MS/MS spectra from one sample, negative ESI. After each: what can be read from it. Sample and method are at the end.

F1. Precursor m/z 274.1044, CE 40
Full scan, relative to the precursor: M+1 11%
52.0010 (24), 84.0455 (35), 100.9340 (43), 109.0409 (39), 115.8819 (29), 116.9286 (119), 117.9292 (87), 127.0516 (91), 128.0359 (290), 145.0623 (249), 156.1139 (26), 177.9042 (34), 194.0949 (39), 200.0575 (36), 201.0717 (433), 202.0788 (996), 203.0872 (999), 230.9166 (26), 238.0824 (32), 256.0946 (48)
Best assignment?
Neutral losses: C5H7NO3 to 145.0623. Ion formula probably C10H16N3O6-. Another ion of the same compound would help confirm this. Some main peaks are unassigned, so the spectrum may be mixed. Retention 330 s.

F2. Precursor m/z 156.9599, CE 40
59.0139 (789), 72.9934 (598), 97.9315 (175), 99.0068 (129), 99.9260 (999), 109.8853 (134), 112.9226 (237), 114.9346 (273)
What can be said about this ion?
Not annotated. The spectrum may be mixed. Retention 332 s.

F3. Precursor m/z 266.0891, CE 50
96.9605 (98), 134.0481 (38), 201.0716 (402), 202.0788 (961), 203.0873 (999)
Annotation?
Ion formula probably C10H12N5O4-. Some main peaks are unassigned, so the spectrum may be mixed. Retention 333 s.

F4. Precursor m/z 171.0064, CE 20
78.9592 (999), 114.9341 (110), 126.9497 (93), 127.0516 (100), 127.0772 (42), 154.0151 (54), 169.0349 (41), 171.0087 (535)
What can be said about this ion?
Candidate ion formulas, none certain: C3H8O6P- (39% of fragment height). The spectrum may be mixed. Retention 333 s.

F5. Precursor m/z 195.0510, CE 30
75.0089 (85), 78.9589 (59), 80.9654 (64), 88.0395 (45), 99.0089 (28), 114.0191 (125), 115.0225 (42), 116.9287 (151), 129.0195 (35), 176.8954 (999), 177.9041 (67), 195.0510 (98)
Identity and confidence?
Ion formula probably C6H11O7-. The spectrum may be mixed. Retention 334 s.

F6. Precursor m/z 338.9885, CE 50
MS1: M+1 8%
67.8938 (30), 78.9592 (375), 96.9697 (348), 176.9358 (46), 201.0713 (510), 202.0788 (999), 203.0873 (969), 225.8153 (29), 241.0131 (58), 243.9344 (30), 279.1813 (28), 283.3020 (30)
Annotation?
Assigned ions: 96.9697 H2O4P-, 78.9592 O3P-. Ion formula probably C6H13O12P2-. Some main peaks are unassigned, so the spectrum may be mixed. Retention 334 s.

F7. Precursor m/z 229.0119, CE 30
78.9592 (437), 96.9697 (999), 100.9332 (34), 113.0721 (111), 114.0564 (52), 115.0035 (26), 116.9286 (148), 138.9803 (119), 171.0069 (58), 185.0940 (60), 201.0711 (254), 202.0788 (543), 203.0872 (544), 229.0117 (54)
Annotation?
Neutral losses: C5H8O4 to 96.9697. Assigned ions: 96.9697 H2O4P-, 78.9592 O3P-. Likely formula C5H11O8P ([M-H]-, ion C5H10O8P-). Retention 335 s.

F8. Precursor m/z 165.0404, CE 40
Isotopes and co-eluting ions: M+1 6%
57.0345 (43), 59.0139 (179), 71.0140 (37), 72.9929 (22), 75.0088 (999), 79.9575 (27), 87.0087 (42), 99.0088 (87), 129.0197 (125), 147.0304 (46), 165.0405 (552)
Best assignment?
Neutral losses: 2 H2O to 129.0197. Peaks explained: 147.0304 C5H7O5-, 129.0197 C5H5O4-, 99.0088 C4H3O3-, 75.0088 C2H3O3-, 59.0139 C2H3O2-, 57.0345 C3H5O-. Likely Xylonic acid, O=C(O)C(O)C(O)C(O)CO (C5H10O6, [M-H]-). Retention 335 s.
Possible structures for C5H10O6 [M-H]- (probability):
Xylonic acid, O=C(O)C(O)C(O)C(O)CO, p=78%
none of these, p=22%

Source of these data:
Instrument: Thermo Orbitrap Exploris 120
Preparation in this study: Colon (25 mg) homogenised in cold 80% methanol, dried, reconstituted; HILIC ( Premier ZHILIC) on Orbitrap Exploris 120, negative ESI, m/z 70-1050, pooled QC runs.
Run type: pooled QC
This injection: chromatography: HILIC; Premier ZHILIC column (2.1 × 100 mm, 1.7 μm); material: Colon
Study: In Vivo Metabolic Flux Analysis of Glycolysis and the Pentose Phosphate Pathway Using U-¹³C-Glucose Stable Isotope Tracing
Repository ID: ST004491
